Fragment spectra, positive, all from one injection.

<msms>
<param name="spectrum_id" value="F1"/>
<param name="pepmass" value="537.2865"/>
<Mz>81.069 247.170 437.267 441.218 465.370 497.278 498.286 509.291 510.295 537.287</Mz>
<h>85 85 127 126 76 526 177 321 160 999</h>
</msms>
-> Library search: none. No formula scored well. Losses from the precursor: CO to 509.291. Fragments with one fitting formula: 81.069 C6H9+. Retention time: 471 s.

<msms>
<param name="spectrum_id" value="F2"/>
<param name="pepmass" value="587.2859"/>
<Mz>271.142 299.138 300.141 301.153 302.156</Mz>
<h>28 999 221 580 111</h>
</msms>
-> Best ion formula, uncertain: C33H39N4O6+. Class: Tetrapyrroles and derivatives. Retention time: 522 s.
Peak assignments: 301.153: C17H21N2O3+

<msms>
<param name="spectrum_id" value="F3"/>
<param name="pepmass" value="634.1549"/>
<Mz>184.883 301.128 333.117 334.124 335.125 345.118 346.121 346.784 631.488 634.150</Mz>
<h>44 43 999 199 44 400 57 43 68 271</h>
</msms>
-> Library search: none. Formula candidates: C32H28NO13+ (80% of fragment height). Retention time: 531 s.

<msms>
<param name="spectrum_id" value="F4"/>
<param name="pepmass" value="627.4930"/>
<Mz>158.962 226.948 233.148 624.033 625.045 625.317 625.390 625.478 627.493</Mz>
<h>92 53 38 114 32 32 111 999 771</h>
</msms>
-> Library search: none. Formula candidates: C35H67N2O7+ (43% of fragment height). Retention time: 632 s.

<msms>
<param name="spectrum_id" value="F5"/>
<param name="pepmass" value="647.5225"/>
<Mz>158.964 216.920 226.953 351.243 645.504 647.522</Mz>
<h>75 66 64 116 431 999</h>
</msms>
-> Reads as inorganic or metal-containing ion. Retention time: 634 s.

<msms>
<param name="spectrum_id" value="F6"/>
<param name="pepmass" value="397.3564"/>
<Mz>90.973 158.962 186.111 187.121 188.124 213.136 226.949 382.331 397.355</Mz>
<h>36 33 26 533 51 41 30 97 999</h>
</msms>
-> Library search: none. Formula candidates: C27H45N2+ (57% of fragment height). Retention time: 639 s.

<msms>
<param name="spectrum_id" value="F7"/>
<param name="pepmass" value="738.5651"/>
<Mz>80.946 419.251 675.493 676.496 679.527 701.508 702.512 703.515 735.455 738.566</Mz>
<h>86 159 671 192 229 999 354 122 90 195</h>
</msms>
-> Best ion formula, uncertain: C44H77NNaO6+. This ion alone may not settle the call. Retention time: 649 s.

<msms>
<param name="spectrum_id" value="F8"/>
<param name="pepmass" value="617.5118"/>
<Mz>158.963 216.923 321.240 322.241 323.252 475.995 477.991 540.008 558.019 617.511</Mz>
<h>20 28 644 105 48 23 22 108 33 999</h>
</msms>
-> Likely formula C37H70O5 ([M+Na]+, ion C37H70NaO5+). Retention time: 654 s.

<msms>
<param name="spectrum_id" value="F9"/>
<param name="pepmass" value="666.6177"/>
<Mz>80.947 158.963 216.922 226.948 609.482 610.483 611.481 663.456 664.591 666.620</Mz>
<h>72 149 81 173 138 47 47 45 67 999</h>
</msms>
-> Reads as inorganic or metal-containing ion. Retention time: 665 s.

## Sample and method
Sample origin: Homo sapiens
MS platform: maXis
Study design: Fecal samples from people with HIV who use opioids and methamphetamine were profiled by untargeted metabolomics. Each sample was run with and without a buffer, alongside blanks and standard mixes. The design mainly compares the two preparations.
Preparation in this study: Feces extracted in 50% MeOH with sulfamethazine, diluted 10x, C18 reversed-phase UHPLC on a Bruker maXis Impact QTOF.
This injection: extract: 50% methanol; material: feces; clinical group: HIV infection with opioid and methamphetamine addiction; method: C18 RP-UHPLC, Bruker maXis Impact; treatment: no buffer
Study: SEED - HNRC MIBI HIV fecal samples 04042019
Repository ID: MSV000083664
